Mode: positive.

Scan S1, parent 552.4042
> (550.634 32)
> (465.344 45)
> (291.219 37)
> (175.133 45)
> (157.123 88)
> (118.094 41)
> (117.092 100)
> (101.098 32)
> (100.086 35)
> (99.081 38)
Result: Ion formula probably C35H54NO4+. This ion alone may not settle the call. RT 8.1 min.

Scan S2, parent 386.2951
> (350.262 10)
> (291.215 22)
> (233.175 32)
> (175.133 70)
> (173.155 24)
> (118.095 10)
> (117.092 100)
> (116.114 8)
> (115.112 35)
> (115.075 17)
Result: Formula: undetermined. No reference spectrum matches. RT 7.4 min.

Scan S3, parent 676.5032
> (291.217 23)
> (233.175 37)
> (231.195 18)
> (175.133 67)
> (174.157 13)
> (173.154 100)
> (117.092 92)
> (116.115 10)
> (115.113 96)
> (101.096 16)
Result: Formula: undetermined. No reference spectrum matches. RT 9.2 min.

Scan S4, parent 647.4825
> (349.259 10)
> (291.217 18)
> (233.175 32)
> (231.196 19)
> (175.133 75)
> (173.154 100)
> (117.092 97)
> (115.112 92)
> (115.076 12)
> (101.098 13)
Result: Tentative formulas, best first: C34H67N2O9+ (score 0.10, explains 88%). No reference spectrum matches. RT 9.0 min.

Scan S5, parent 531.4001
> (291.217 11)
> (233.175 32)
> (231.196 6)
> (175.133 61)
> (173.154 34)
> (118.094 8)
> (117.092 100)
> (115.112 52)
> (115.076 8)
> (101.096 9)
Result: Tentative formulas, best first: C33H55O5+ (score 0.17, explains 81%). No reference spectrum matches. RT 8.3 min.

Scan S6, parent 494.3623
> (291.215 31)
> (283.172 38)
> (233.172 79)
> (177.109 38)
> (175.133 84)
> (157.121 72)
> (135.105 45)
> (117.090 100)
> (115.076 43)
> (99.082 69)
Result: By mass alone: 99.082 C6H11O+. Formula: undetermined. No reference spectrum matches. RT 7.7 min.

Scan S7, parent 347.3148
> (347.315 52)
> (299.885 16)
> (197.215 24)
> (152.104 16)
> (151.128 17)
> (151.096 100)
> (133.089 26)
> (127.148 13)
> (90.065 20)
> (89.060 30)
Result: [M+H]+ of C20H42O4; a weak lead is 2-[2-(2-tetradecoxyethoxy)ethoxy]ethanol, CCCCCCCCCCCCCCOCCOCCOCCO or something close to it. Class: Organooxygen compounds. This scan alone may not settle the call. RT 7.4 min.
Chance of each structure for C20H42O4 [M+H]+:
2-[2-(2-tetradecoxyethoxy)ethoxy]ethanol, CCCCCCCCCCCCCCOCCOCCOCCO (58%)
not listed (42%)

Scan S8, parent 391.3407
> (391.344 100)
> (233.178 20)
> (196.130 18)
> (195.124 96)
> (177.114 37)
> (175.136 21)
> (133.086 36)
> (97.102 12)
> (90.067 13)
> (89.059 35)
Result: Ion formula probably C22H47O5+. RT 7.4 min.
Chance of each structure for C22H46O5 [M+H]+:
2-[2-[2-(2-tetradecoxyethoxy)ethoxy]ethoxy]ethanol, CCCCCCCCCCCCCCOCCOCCOCCOCCO (39%)
2-[2-[2-(2-tetradecan-7-yloxyethoxy)ethoxy]ethoxy]ethanol, CCCCCCCC(CCCCCC)OCCOCCOCCOCCO (3%)
not listed (58%)

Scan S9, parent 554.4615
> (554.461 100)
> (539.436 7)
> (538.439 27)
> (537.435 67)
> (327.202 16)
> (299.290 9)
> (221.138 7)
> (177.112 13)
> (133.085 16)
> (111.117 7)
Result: Mass differences fit NH3 to 537.435. [M+NH4]+ of C29H60O8; a weak lead is CCCCCCCCCCCCCCCOCCOCCOCCOCCOCCOCCOCCO or something close to it. Class: Organooxygen compounds. RT 7.6 min.
Chance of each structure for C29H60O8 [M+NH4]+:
CCCCCCCCCCCCCCCOCCOCCOCCOCCOCCOCCOCCO (62%)
not listed (38%)

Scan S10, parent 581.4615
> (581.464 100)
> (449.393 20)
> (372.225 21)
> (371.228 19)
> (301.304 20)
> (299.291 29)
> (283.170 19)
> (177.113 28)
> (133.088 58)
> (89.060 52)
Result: Ion formula probably C31H65O9+. RT 7.6 min.

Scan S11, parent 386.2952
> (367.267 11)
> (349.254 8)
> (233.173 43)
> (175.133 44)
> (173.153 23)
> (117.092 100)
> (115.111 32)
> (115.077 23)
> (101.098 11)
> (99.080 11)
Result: By mass alone: 101.098 C6H13O+. Formula: undetermined. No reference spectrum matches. RT 7.4 min.

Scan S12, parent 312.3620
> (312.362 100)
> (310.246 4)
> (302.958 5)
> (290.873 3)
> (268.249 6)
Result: Ion formula probably C21H46N+. This scan alone may not settle the call. RT 7.2 min.

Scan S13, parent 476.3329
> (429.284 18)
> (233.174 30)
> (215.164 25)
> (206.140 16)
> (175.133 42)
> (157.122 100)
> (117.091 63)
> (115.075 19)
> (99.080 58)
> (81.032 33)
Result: Tentative formulas, best first: C23H46N3O7+ (score 0.08, explains 90%). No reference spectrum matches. RT 7.5 min.

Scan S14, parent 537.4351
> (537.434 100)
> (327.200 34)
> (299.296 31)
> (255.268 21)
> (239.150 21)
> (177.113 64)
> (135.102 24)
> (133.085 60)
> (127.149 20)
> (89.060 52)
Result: Ion formula probably C29H61O8+. RT 7.6 min.
Chance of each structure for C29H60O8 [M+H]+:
CCCCCCCCCCCCCCCOCCOCCOCCOCCOCCOCCOCCO (13%)
not listed (87%)

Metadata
Sample origin: Homo sapiens
MS platform: maXis
Run details: material: skin swab, armpit; clinical group: healthy; method: reverse phase C18, positive ESI, Maxis Impact II; time: Week 6
Dataset: Lululemon clothes study
Keywords: clothes, beauty
